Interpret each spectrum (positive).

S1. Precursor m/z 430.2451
strong (>30%): 216.122 [C10H18NO4+] 159.063 [C7H11O4+]
medium (5-30%): 430.246 242.136 [C12H20NO4+] 217.125 123.116 [C9H15+] 115.037 [C5H7O3+] 102.091 [C5H12NO+]
weak (<5%): 298.198 176.092 160.069 99.043 84.082
Annotation: Likely COC(=O)CCC(=O)OCCN1C(C)(C)CC(OC(=O)CCC(=O)OC)CC1(C)C (C21H35NO8, [M+H]+). Likely class: Carboxylic acids and derivatives. Retention 239 s.
Structure candidates for C21H35NO8 [M+H]+, most likely first: COC(=O)CCC(=O)OCCN1C(C)(C)CC(OC(=O)CCC(=O)OC)CC1(C)C, p=0.78 | something else, p=0.22

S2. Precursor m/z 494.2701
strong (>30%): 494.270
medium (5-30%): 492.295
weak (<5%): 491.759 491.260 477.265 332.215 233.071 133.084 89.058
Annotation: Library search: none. No confident formula. Mass differences fit C6H10O5 to 332.215. By mass alone: 89.058 C4H9O2+. Commonly read as 89.058 (polyethylene glycol unit), though other structures fit. Retention 265 s.

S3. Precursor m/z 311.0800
strong (>30%): 156.075 [C6H10N3O2+] 156.010 [C6H6NO2S+] 108.043 [C6H6NO+]
medium (5-30%): 311.080 [C12H15N4O4S+ (precursor)] 245.102 [C12H13N4O2+] 218.022 [C6H8N3O4S+] 173.057 157.078 155.067 154.060 [C6H8N3O2+] 92.049 [C6H6N+]
weak (<5%): 230.079 157.012 141.052 127.049 109.047
Annotation: Likely Sulfadimethoxine, COc1cc(NS(=O)(=O)c2ccc(N)cc2)nc(OC)n1 (C12H14N4O4S, [M+H]+). Likely class: Benzene and substituted derivatives. Retention 268 s.
Structure candidates for C12H14N4O4S [M+H]+, most likely first: Sulfadimethoxine, COc1cc(NS(=O)(=O)c2ccc(N)cc2)nc(OC)n1, p=0.79 | sulphamoprine, COc1cc(OC)nc(NS(=O)(=O)c2ccc(N)cc2)n1, p=0.09 | Sulfadoxine, COc1ncnc(NS(=O)(=O)c2ccc(N)cc2)c1OC, p=0.05 | something else, p=0.07

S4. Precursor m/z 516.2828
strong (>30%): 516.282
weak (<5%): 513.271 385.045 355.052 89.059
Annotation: Ion formula probably C22H46NO10S+. This scan alone may not settle the call. Retention 268 s.

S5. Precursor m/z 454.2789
strong (>30%): 454.278 [C24H40NO7+ (precursor)] 290.212 [C18H28NO2+]
medium (5-30%): 437.272 436.266 [C24H38NO6+] 308.217 291.218 262.211
weak (<5%): 290.264 [C16H36NO3+] 273.209 246.044 228.029
Annotation: C24H40NO7+; most likely C24H39NO7 as [M+H]+. No structure assigned. Retention 271 s.

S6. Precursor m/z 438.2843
strong (>30%): 438.286 [C24H40NO6+ (precursor)] 274.214 [C18H28NO+]
medium (5-30%): 420.278 418.254 292.227 [C18H30NO2+] 276.228 [C18H30NO+] 275.217 246.220 [C17H28N+] 189.048
Annotation: Ion formula probably C24H40NO6+. Retention 281 s.

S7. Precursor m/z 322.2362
strong (>30%): 322.237 [C19H32NO3+ (precursor)] 290.211 [C18H28NO2+]
medium (5-30%): 291.213 262.217 [C17H28NO+] 179.128 136.073 [C8H10NO+]
weak (<5%): 304.227 292.214 263.216 192.136 [C12H18NO+] 178.120 164.107 137.082 123.065 122.058 [C7H8NO+]
Annotation: [M+H]+ of C19H31NO3; a weak lead is methyl 12-(5-hydroxy-6-methyl-2-pyridinyl)dodecanoate, COC(=O)CCCCCCCCCCCc1ccc(O)c(C)n1 or something close to it. Retention 320 s.
Structure candidates for C19H31NO3 [M+H]+, most likely first: methyl 12-(5-hydroxy-6-methyl-2-pyridinyl)dodecanoate, COC(=O)CCCCCCCCCCCc1ccc(O)c(C)n1, p=0.27 | something else, p=0.73

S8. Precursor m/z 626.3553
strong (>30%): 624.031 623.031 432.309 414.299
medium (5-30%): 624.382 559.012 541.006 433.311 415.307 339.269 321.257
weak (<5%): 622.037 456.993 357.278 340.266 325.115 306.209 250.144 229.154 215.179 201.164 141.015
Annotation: C32H52NO11+; most likely C32H51NO11 as [M+H]+. No structure assigned. Some main peaks are unassigned, so the spectrum may be mixed. Retention 322 s.

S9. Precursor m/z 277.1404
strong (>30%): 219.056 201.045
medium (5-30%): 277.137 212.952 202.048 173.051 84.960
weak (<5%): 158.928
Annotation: Ion formula C14H22NaO4+; adduct and structure open. Another ion of the same compound would help confirm this. Some main peaks are unassigned, so the spectrum may be mixed. Retention 337 s.

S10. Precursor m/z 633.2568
strong (>30%): 633.256 [C33H37N4O9+ (precursor)] 299.139
medium (5-30%): 429.163 428.154 427.149 383.161 327.134 326.126 [C21H16N3O+] 317.114 [C21H17O3+] 301.116 [C16H17N2O4+] 300.141 285.124 255.112 [C15H15N2O2+] 205.099 [C16H13+] 190.085 [C11H12NO2+]
weak (<5%): 515.225 455.202 302.123 301.150 286.127 207.115 188.070 [C11H10NO2+]
Annotation: Ion formula probably C33H37N4O9+. Retention 348 s.

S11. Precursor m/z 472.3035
strong (>30%): 472.304 [C26H43NNaO5+ (precursor)]
medium (5-30%): 454.290 [C26H41NNaO4+]
weak (<5%): 455.298
Annotation: Ion formula probably C26H43NNaO5+. Retention 352 s.
Structure candidates for C26H43NO5 [M+Na]+, most likely first: glycodeoxycholic acid, CC(CCC(=O)NCC(=O)O)C1CCC2C3CCC4CC(O)CCC4(C)C3CC(O)C12C, p=0.30 | something else, p=0.70

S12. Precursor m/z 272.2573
strong (>30%): 254.248 [C16H32NO+] 100.074 [C5H10NO+]
medium (5-30%): 272.256 [C16H34NO2+ (precursor)] 256.257 255.249 157.015 104.066 88.078 86.059 [C4H8NO+]
Annotation: C16H34NO2+; most likely C16H33NO2 as [M+H]+. No structure assigned. Retention 356 s.
Structure candidates for C16H33NO2 [M+H]+, most likely first: CCCCCCCCCCCCN1CCOC(O)C1 (in silico), p=0.11 | something else, p=0.89

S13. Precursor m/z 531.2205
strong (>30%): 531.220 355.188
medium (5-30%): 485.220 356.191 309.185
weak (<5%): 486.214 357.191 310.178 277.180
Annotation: C26H36NaO10+; most likely C26H36O10 as [M+Na]+. No structure assigned. Retention 360 s.

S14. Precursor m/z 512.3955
strong (>30%): 313.291 312.289 [C19H38NO2+] 255.230 [C16H31O2+]
medium (5-30%): 512.395 [C29H54NO6+ (precursor)] 338.302 [C21H40NO2+] 165.054 [C9H9O3+] 123.116 [C9H15+] 102.090 [C5H12NO+] 81.068 [C6H9+]
Annotation: C29H54NO6+; most likely C29H53NO6 as [M+H]+. No structure assigned. This scan alone may not settle the call. Retention 440 s.
Structure candidates for C29H53NO6 [M+H]+, most likely first: CCCCCCCCCCCCCC(=O)OCCN1C(C)(C)CC(OC(=O)CCC(=O)O)CC1(C)C (in silico), p=0.11 | something else, p=0.89

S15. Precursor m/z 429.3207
strong (>30%): 429.319 [C24H45O6+ (precursor)]
medium (5-30%): 311.291 [C20H39O2+]
weak (<5%): 427.220 343.220
Annotation: Ion formula probably C24H45O6+. This scan alone may not settle the call. Retention 470 s.

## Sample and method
Organism or sample type: Homo sapiens
MS platform: maXis
Preparation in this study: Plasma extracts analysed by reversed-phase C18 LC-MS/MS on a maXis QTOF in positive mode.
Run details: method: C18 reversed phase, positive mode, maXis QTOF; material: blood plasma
Study: ONR - Human-Plasma - QTOF
Repository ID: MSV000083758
